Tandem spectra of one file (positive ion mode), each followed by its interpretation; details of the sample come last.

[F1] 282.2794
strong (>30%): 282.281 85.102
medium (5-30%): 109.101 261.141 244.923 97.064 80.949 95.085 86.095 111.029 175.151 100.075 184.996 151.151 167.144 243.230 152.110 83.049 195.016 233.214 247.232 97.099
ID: Likely formula C18H35NO ([M+H]+, ion C18H36NO+). Retention time: 9.4 min.

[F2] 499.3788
strong (>30%): 411.365 [C29H47O+] 393.349 [C29H45+] 89.023 [C3H5O3+]
medium (5-30%): 95.086 [C7H11+] 133.100 [C10H13+] 497.283 217.192 393.315 [C28H41O+] 412.357 394.354 121.104 203.174 187.148 [C14H19+] 283.176 163.153 81.068 207.178 191.180 [C14H23+] 155.014 359.300 201.162 [C15H21+] 283.244 [C21H31+]
ID: Best ion formula, uncertain: C32H51O4+. Retention time: 9.4 min.

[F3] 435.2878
strong (>30%): 169.025 [C4H10O5P+] 203.178 [C15H23+] 187.035
medium (5-30%): 113.000 [CH6O4P+] 191.179 [C14H23+] 435.289 [C22H44O6P+ precursor] 147.116 [C11H15+] 249.184 95.085 [C7H11+] 83.084 [C6H11+] 189.163 [C14H21+] 81.070 [C6H9+] 137.130 201.157 323.294 [C21H39O2+] 249.257 [C18H33+] 177.164 [C13H21+] 393.354 433.229 131.014
weak (<5%): 305.282 [C21H37O+] 86.108
ID: Best ion formula, uncertain: C22H44O6P+. Retention time: 9.2 min.
Ranked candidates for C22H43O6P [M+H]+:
CCCCCC=CCC=CCCCCCCCCOCC(O)COP(=O)(O)OC (in silico) (17%)
none of these (83%)

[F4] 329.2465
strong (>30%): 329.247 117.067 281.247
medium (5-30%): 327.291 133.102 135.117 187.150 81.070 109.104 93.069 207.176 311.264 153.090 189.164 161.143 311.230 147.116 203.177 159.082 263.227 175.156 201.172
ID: Best ion formula, uncertain: C22H33O2+. This scan alone may not settle the call. Retention time: 9.3 min.

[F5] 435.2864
strong (>30%): 169.026 [C4H10O5P+] 203.180 [C15H23+] 112.999 [CH6O4P+] 191.180 [C14H23+] 189.163 [C14H21+]
medium (5-30%): 187.038 149.129 205.193 435.292 [C22H44O6P+ precursor] 135.116 [C10H15+] 147.117 [C11H15+] 249.187 153.091 [C9H13O2+] 109.100 207.180 133.102 [C10H13+] 121.103 161.136 81.069 [C6H9+] 170.028 163.148 [C12H19+] 235.171 [C15H23O2+]
ID: Best ion formula, uncertain: C22H44O6P+. Retention time: 9.2 min.
Ranked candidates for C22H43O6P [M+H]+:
CCCCCC=CCC=CCCCCCCCCOCC(O)COP(=O)(O)OC (in silico) (17%)
none of these (83%)

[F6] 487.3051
strong (>30%): 197.081 [C10H13O4+] 487.302 [C29H43O6+ precursor] 469.296 [C29H41O5+]
medium (5-30%): 237.113 [C13H17O4+] 173.134 [C13H17+] 263.130 [C15H19O4+] 211.097 [C11H15O4+] 485.402 207.108 367.194 331.197 183.067 163.153 208.173 209.094 470.300 472.685 292.126 95.086 [C7H11+] 149.063 291.160 [C17H23O4+] 440.200
ID: Best ion formula, uncertain: C29H43O6+. Retention time: 9.3 min.
Ranked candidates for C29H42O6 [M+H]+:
Kendomycin, CC1=CC(C)CCC2OC(C3=C(O)C(=O)C(C)=C4OC(O)(C=C43)C(C)CC(C)C1)C(C)C(O)C2C (21%)
none of these (79%)

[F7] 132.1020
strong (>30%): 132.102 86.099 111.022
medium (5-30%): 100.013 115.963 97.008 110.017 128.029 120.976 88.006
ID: Best ion formula, uncertain: C6H14NO2+. This scan alone may not settle the call. Retention time: 9.3 min.

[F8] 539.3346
strong (>30%): 145.087 [C7H13O3+]
medium (5-30%): 521.319 281.081 155.009 [C3H8O5P+] 146.093 539.332 [C26H52O9P+ precursor]
weak (<5%): 225.051 [C7H14O6P+] 497.284 [C23H46O9P+] 498.488 98.984 282.083 537.323 95.085 127.075 281.043 159.103 145.034 476.861 536.447 175.148 264.143 508.336
ID: Best ion formula, uncertain: C26H52O9P+. Retention time: 9.3 min.

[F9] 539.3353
strong (>30%): 145.086 [C7H13O3+]
medium (5-30%): 521.328 [C26H50O8P+] 281.079 537.283 155.011 [C3H8O5P+]
weak (<5%): 146.090 282.085 147.089 225.054 121.099 411.358 509.297 197.041 87.049 206.146 432.237 115.142 281.286 312.192 297.284 479.348 507.498
ID: Best ion formula, uncertain: C26H52O9P+. Retention time: 9.3 min.

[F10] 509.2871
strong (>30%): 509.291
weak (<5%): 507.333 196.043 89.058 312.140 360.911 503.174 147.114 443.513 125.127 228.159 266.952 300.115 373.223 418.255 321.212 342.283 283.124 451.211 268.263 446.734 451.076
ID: Best ion formula, uncertain: C29H42NaO6+. This ion alone may not settle the call. Retention time: 9.3 min.

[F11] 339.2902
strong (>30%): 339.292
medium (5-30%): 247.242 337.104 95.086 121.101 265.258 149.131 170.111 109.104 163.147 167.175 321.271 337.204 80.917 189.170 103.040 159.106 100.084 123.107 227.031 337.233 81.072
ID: Best ion formula, uncertain: C21H39O3+. Retention time: 9.4 min.

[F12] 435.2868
strong (>30%): 169.026 [C4H10O5P+] 191.179 [C14H23+] 203.180 [C15H23+] 113.002 187.037 [C4H12O6P+]
medium (5-30%): 163.152 435.291 [C22H44O6P+ precursor] 249.184 205.197 [C15H25+] 175.152 109.103 [C8H13+] 393.351 95.087 177.165 [C13H21+] 123.118 [C9H15+] 150.138 189.165 [C14H21+] 323.292 [C21H39O2+] 83.082 147.114 107.086 [C8H11+] 179.099
ID: Best ion formula, uncertain: C22H44O6P+. Retention time: 9.2 min.
Ranked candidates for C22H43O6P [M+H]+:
CCCCCC=CCC=CCCCCCCCCOCC(O)COP(=O)(O)OC (in silico) (17%)
none of these (83%)

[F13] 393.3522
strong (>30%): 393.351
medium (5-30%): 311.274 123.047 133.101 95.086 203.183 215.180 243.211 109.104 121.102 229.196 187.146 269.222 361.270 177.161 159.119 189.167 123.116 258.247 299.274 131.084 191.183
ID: Best ion formula, uncertain: C29H45+. Possibly formed in the source. Retention time: 9.5 min.

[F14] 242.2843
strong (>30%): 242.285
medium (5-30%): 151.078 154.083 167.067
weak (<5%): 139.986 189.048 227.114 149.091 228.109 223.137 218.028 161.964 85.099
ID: The ion is C16H36N+. Retention time: 9.2 min.

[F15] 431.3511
strong (>30%): 151.076 [C9H11O2+] 165.092 [C10H13O2+]
medium (5-30%): 431.357 [C28H47O3+ precursor] 166.093 152.077 164.962 159.015 309.138 410.178 411.716 413.362 115.113 [C7H15O+] 200.126 367.179 215.182 217.155 231.070 351.286 397.281 147.115 371.389 119.091
ID: Best ion formula, uncertain: C28H47O3+. Retention time: 9.1 min.

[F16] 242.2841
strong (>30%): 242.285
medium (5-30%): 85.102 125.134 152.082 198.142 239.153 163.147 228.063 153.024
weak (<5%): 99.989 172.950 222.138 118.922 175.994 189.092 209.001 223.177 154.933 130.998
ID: The ion is C16H36N+. Retention time: 9.1 min.

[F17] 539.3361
strong (>30%): 145.087 [C7H13O3+] 537.287
medium (5-30%): 281.077 [C10H18O7P+] 155.011 [C3H8O5P+] 521.324 [C26H50O8P+] 509.293 225.054
weak (<5%): 507.495 146.088 469.295 437.271 281.019 522.266 523.322 392.196 524.210 422.253 509.992 537.201 194.031 521.258 357.224
ID: Best ion formula, uncertain: C26H52O9P+. Retention time: 9.3 min.

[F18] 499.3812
strong (>30%): 411.361 [C29H47O+] 89.023 [C3H5O3+] 203.178
medium (5-30%): 217.194 [C16H25+] 412.368 109.102 [C8H13+] 393.351 [C29H45+] 175.148 [C13H19+] 147.116 [C11H15+] 191.181 [C14H23+] 95.087 [C7H11+] 497.326 173.134 497.362 161.134 193.160 [C13H21O+] 497.283 149.136 119.089 201.166 [C15H21+] 231.212 [C17H27+] 133.101 [C10H13+]
ID: Best ion formula, uncertain: C32H51O4+. Retention time: 9.4 min.

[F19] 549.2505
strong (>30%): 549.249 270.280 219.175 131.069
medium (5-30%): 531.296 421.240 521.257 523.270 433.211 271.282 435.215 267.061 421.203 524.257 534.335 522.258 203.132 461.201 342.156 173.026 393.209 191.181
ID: Precursor loses CO to 521.257. No confident formula. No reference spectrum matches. Retention time: 9.2 min.

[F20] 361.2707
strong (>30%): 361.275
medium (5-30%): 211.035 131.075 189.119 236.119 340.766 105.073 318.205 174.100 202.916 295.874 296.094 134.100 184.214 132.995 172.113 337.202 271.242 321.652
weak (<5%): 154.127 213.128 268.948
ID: Best ion formula, uncertain: C21H38NaO3+. This ion alone may not settle the call. Retention time: 9.4 min.

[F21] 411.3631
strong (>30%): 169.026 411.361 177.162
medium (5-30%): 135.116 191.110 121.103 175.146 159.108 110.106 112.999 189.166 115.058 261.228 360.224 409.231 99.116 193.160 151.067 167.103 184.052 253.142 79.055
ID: The ion is C29H47O+. This scan alone may not settle the call. Much of the strong signal is not assigned to this ion. Retention time: 9.2 min.

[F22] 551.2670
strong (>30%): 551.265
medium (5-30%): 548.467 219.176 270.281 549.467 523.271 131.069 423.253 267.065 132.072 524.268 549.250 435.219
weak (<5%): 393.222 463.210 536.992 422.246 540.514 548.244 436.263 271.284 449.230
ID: Precursor loses CO to 523.271. No confident formula. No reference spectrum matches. Retention time: 9.2 min.

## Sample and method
Species: Mus musculus
Mass spectrometer: Bruker impact HD (Q-TOF)
Preparation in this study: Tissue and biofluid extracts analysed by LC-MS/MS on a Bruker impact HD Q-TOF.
Sample: treatment: poly(I:C) (maternal immune stimulation); time: embryonic day 17.5
Title: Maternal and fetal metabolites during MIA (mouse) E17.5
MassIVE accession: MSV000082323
